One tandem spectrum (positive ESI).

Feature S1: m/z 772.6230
184.0875 [100] = C13H12O+•
293.1213 [2]
504.3553 [2]
551.1760 [2]
575.6547 [2]
600.9558 [2]
631.5061 [3]
658.4126 [4]
668.1565 [2]
676.7413 [2]
684.5944 [2]
710.9507 [2]
712.7166 [2]
713.6711 [10]
728.8060 [3]
729.6807 [16]
734.6752 [2]
737.3220 [6]
750.9629 [2]
754.7568 [24]
755.7771 [7]
760.1416 [2]
Assignment: A weak lead: PC 36:0, C44H88NO8P, [M+H-H2O]+. Retention 4942 s.

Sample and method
Organism or sample type: Homo sapiens
MS platform: LTQ Orbitrap Velos
Extract: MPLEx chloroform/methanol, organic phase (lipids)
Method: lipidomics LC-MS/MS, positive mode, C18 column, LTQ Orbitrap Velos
Material: cultured lung cells, lipid extract
Treatment: pandemic H1N1 influenza virus (Cal04)
Strain: Calu-3
Time: 12 h
Data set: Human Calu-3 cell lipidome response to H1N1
